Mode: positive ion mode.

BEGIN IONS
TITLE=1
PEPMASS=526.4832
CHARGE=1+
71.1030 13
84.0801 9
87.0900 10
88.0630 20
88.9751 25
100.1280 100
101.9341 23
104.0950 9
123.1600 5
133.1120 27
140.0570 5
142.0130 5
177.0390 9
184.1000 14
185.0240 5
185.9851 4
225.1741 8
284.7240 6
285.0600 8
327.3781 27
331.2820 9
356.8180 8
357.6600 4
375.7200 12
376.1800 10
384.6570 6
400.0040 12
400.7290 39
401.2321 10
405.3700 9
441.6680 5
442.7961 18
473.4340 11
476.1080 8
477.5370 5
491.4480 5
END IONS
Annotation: Ion formula probably C32H64NO4+. Some main peaks are unassigned, so the spectrum may be mixed. RT = 2904 s

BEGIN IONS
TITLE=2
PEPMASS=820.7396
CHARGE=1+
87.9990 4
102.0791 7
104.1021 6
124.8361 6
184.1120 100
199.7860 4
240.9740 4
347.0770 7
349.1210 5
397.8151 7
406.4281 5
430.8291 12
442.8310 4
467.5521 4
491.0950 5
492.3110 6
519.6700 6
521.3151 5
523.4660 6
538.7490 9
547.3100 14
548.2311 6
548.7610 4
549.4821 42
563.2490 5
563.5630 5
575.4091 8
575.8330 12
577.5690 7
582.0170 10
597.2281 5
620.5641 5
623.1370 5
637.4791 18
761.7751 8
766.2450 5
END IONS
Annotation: Ion formula probably C51H98NO6+. Class: Glycerolipids. RT = 2905 s.
Fragment ions: m/z 184.1120 C13H14N+

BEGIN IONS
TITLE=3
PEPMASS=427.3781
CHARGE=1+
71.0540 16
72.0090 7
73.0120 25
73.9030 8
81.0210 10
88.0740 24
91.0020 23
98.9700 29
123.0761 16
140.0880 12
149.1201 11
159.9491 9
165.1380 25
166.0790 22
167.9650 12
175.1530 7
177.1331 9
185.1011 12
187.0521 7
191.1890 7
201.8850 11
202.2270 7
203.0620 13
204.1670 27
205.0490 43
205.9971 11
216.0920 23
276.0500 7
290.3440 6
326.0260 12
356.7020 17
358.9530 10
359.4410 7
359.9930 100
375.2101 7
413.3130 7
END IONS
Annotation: Ion formula C26H51O4+; adduct and structure open. A better scan would help confirm this. Some main peaks are unassigned, so the spectrum may be mixed. RT = 2905 s

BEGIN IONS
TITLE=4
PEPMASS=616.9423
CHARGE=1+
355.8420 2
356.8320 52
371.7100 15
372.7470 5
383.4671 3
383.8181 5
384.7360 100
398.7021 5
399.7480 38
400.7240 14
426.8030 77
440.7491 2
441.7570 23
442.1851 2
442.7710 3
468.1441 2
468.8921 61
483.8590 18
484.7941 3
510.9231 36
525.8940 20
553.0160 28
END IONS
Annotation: Reads as inorganic or metal-containing ion. RT = 2905 s

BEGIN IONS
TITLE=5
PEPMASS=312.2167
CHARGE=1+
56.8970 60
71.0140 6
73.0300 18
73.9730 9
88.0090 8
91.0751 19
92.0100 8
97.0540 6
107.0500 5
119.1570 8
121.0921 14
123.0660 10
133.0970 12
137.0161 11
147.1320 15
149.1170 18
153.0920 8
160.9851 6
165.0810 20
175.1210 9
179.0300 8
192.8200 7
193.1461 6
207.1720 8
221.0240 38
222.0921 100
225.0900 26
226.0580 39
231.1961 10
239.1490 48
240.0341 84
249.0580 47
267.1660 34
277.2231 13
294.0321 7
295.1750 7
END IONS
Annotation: No formula scored well. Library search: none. RT = 2905 s

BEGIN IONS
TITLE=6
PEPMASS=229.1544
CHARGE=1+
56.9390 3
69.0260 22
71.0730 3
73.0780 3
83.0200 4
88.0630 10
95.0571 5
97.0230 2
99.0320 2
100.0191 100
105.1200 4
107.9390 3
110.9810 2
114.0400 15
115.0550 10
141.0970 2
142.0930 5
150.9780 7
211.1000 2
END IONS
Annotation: Ion formula probably C11H21N2O3+. A better scan would help confirm this. RT = 2905 s

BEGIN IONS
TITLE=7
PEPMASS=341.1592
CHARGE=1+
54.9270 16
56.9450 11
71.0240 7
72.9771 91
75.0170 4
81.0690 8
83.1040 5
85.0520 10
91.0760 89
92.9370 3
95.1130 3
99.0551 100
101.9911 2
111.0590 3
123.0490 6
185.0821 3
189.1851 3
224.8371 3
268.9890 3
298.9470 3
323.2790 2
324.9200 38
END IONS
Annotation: No formula scored well. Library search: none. RT = 2905 s

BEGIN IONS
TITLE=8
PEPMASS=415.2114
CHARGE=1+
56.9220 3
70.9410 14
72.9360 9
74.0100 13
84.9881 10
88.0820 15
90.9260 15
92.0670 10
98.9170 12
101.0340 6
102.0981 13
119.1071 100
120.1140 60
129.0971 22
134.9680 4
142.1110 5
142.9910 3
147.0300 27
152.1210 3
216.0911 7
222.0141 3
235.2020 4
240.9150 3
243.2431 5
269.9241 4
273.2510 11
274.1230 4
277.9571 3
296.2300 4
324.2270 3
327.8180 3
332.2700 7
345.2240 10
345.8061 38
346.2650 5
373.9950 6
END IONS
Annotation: Ion formula probably C24H31O6+. A better scan would help confirm this. Some main peaks are unassigned, so the spectrum may be mixed. RT = 2906 s

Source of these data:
Sample origin: Homo sapiens
Mass spectrometer: Orbitrap Eclipse
Material: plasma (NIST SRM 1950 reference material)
Method: MS/MS in quadrupole linear ion trap
Project: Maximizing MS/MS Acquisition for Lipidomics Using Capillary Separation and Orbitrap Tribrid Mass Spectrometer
Keywords: lipidomics, nanoLC, tribrid instrument
